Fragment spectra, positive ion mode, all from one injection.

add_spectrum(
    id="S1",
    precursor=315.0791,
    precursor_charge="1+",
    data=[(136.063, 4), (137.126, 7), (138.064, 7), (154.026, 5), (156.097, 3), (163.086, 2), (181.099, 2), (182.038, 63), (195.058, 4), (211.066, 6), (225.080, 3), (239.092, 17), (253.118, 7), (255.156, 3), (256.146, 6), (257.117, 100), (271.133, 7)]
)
Best ion formula, uncertain: C10H16N2NaO8+. A better scan would help confirm this. Some main peaks are unassigned, so the spectrum may be mixed. Retention time: 3.7 min.

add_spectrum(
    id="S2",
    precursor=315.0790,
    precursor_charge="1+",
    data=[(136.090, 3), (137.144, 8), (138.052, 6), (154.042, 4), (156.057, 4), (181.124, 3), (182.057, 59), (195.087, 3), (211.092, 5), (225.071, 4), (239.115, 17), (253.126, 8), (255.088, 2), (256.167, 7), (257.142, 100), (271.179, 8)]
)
Best ion formula, uncertain: C10H16N2NaO8+. A better scan would help confirm this. Some main peaks are unassigned, so the spectrum may be mixed. Retention time: 3.7 min.

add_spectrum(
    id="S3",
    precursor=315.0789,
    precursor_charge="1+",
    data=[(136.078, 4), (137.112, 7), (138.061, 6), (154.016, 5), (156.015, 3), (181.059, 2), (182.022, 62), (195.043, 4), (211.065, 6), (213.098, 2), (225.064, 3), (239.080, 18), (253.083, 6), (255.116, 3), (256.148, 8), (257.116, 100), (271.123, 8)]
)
Best ion formula, uncertain: C10H16N2NaO8+. A better scan would help confirm this. Some main peaks are unassigned, so the spectrum may be mixed. Retention time: 3.8 min.

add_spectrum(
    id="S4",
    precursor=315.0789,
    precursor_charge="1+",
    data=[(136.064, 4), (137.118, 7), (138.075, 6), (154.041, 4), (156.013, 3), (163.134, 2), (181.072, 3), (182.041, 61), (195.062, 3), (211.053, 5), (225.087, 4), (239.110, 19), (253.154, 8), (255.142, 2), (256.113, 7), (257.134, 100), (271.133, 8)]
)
Best ion formula, uncertain: C10H16N2NaO8+. Some main peaks are unassigned, so the spectrum may be mixed. Retention time: 3.7 min.

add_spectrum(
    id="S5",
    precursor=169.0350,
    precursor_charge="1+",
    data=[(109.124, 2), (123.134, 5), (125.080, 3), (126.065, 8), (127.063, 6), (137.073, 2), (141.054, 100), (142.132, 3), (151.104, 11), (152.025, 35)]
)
Best ion formula, uncertain: C5H5N4O3+. A better scan would help confirm this. Some main peaks are unassigned, so the spectrum may be mixed. Retention time: 3.7 min.

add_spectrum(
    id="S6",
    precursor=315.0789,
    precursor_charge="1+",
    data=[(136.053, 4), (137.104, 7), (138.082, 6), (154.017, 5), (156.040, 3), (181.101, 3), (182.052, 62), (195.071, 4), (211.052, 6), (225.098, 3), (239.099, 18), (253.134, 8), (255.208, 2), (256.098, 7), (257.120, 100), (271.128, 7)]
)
Composition C10H16N2NaO8+; not identified further. A better scan would help confirm this. Some main peaks are unassigned, so the spectrum may be mixed. Retention time: 3.9 min.

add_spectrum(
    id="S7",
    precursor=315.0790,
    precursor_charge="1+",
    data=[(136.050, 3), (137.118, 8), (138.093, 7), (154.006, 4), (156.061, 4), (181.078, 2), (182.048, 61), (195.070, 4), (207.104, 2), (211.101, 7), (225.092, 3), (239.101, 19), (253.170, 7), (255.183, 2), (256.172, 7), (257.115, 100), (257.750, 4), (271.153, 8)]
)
Best ion formula, uncertain: C10H16N2NaO8+. A better scan would help confirm this. Some main peaks are unassigned, so the spectrum may be mixed. Retention time: 3.7 min.

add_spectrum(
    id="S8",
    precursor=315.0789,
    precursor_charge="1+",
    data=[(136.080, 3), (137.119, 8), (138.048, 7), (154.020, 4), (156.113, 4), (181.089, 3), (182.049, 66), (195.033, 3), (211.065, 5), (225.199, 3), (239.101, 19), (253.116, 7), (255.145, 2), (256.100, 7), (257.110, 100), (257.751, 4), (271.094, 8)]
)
Composition C10H16N2NaO8+; not identified further. A better scan would help confirm this. Some main peaks are unassigned, so the spectrum may be mixed. Retention time: 3.8 min.

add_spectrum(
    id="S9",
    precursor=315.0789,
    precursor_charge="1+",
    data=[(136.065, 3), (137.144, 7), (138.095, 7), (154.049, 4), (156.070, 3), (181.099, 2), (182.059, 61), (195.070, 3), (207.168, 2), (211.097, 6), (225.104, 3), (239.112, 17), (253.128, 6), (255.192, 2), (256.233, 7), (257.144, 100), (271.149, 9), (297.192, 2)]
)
Best ion formula, uncertain: C10H16N2NaO8+. A better scan would help confirm this. Some main peaks are unassigned, so the spectrum may be mixed. Retention time: 3.8 min.

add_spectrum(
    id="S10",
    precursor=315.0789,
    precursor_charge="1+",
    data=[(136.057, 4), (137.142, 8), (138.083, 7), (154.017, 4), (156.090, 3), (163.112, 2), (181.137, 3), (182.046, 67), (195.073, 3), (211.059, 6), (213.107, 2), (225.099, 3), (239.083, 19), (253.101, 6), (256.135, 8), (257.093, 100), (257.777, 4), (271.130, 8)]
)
Composition C10H16N2NaO8+; not identified further. A better scan would help confirm this. Some main peaks are unassigned, so the spectrum may be mixed. Retention time: 3.9 min.

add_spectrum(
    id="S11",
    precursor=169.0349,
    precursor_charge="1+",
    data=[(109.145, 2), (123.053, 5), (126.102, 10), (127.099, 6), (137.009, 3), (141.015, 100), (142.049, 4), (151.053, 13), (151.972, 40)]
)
Best ion formula, uncertain: C5H5N4O3+. A better scan would help confirm this. Some main peaks are unassigned, so the spectrum may be mixed. Retention time: 3.6 min.

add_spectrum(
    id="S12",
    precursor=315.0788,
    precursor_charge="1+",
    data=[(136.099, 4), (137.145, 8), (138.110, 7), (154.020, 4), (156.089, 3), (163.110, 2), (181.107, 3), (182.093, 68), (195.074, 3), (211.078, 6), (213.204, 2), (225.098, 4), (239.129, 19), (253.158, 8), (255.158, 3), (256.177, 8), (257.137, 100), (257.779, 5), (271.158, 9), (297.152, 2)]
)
Best ion formula, uncertain: C10H16N2NaO8+. A better scan would help confirm this. Some main peaks are unassigned, so the spectrum may be mixed. Retention time: 3.7 min.

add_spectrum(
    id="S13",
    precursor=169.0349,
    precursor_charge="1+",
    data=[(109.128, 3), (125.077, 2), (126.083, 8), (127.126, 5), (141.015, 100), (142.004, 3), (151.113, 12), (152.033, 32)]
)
Composition C5H5N4O3+; not identified further. A better scan would help confirm this. Some main peaks are unassigned, so the spectrum may be mixed. Retention time: 3.7 min.

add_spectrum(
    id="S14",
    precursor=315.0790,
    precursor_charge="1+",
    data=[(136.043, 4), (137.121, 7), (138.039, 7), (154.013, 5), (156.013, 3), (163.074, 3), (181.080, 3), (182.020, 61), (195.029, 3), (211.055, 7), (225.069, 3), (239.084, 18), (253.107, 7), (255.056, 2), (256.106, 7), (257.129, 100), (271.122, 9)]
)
Best ion formula, uncertain: C10H16N2NaO8+. A better scan would help confirm this. Some main peaks are unassigned, so the spectrum may be mixed. Retention time: 3.8 min.

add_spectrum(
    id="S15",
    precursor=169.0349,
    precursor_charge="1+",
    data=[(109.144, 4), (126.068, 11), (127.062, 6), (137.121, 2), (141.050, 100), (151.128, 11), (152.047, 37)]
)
Composition C5H5N4O3+; not identified further. A better scan would help confirm this. Some main peaks are unassigned, so the spectrum may be mixed. Retention time: 3.7 min.

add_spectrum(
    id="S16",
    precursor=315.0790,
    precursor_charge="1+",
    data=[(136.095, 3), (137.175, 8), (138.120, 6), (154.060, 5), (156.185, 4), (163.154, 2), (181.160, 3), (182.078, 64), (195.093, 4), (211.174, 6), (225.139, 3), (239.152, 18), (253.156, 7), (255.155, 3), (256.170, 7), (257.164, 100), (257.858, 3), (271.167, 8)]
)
Composition C10H16N2NaO8+; not identified further. A better scan would help confirm this. Some main peaks are unassigned, so the spectrum may be mixed. Retention time: 3.8 min.

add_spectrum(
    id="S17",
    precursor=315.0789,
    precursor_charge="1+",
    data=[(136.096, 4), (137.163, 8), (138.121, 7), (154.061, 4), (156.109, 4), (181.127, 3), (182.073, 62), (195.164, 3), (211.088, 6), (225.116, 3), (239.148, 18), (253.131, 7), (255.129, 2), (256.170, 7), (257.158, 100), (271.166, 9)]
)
Composition C10H16N2NaO8+; not identified further. A better scan would help confirm this. Some main peaks are unassigned, so the spectrum may be mixed. Retention time: 3.8 min.

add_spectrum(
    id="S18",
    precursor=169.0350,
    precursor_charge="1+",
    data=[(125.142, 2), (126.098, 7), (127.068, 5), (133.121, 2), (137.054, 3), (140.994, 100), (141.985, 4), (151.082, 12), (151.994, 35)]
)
Composition C5H5N4O3+; not identified further. A better scan would help confirm this. Some main peaks are unassigned, so the spectrum may be mixed. Retention time: 3.7 min.

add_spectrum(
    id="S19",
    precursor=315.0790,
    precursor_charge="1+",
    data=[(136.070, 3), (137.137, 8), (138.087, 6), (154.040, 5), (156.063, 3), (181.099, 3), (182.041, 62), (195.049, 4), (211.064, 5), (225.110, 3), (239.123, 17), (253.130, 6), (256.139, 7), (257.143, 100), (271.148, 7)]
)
Composition C10H16N2NaO8+; not identified further. A better scan would help confirm this. Some main peaks are unassigned, so the spectrum may be mixed. Retention time: 3.7 min.

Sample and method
Sample origin: Homo sapiens
Mass spectrometer: LTQ Orbitrap Velos (Thermo Scientific)
Study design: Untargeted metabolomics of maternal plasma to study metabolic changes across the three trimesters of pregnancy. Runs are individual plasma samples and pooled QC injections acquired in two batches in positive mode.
Run details: material: maternal plasma
Project: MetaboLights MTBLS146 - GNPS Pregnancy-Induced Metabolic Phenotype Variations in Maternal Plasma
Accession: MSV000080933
